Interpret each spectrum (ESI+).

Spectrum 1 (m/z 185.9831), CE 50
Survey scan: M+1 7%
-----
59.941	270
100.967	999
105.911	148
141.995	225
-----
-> Reads as inorganic or metal-containing ion. This scan alone may not settle the call. Estimated probability 0.78. Retention time: 7.8 min.

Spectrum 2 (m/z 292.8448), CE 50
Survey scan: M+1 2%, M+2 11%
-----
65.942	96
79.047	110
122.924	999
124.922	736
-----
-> Reads as inorganic or metal-containing ion. Estimated probability 0.65. Retention time: 7.8 min.

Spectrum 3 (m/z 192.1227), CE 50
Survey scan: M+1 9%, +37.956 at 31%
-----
45.033	222 = C2H5O+
60.081	572 = C3H10N+
73.973	205
87.043	195 = C4H7O2+
102.091	220 = C5H12NO+ (loss of C3H6O3)
133.050	301 = C5H9O4+ (loss of C3H9N)
192.124	999 = C8H18NO4+ (precursor)
-----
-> C8H18NO4+; most likely C8H18NO4 as [M]+. No structure assigned. Estimated probability 0.70. Retention time: 7.8 min.
Chance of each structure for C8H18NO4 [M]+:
COC(C(=O)O)C(O)C[N+](C)(C)C (in silico) 15%
COC(=O)C(O)C(O)C[N+](C)(C)C (in silico) 4%
something else 81%

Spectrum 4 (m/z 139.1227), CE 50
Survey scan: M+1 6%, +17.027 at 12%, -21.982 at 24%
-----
92.110	218
97.076	77 = C5H9N2+ (loss of C3H6)
98.096	115 = C6H12N+ (loss of C2H3N)
111.092	120 = C6H11N2+ (loss of C2H4)
122.096	47 = C8H12N+ (loss of NH3)
139.123	999 = C8H15N2+ (precursor)
-----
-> Ion formula C8H15N2+; adduct and structure open. Estimated probability 0.99. Retention time: 7.8 min.

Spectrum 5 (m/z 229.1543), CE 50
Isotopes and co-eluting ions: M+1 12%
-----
57.930	113
60.081	174 = C3H10N+
70.065	429 = C4H8N+
141.890	105
142.087	442 = C7H12NO2+ (loss of C4H9NO)
155.099	107
169.085	98 = C9H13O3+ (loss of C2H8N2)
229.154	999 = C11H21N2O3+ (precursor)
-----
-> C11H21N2O3+; most likely C11H20N2O3 as [M+H]+. No structure assigned. This scan alone may not settle the call. Estimated probability 0.73. Retention time: 7.8 min.

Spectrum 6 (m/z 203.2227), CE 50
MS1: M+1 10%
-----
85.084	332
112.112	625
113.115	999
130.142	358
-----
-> Ion formula C10H27N4+; adduct and structure open. This scan alone may not settle the call. Some main peaks are unassigned, so the spectrum may be mixed. Retention time: 7.8 min.

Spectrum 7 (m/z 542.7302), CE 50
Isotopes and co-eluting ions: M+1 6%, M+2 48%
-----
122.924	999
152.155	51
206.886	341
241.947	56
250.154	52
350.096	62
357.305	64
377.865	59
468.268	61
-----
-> Reads as inorganic or metal-containing ion. Estimated probability 0.65. Retention time: 7.8 min.

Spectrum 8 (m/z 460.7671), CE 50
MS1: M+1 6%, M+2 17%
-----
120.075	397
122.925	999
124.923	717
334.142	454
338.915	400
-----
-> Reads as inorganic or metal-containing ion. Estimated probability 0.65. Retention time: 7.8 min.

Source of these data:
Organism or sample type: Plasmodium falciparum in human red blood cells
MS platform: Thermo Orbitrap Exploris 240
Health: infected
Material: red blood cells
Dose: 41 µM
Strain: PfD7-GFP
Time: 8 h
Run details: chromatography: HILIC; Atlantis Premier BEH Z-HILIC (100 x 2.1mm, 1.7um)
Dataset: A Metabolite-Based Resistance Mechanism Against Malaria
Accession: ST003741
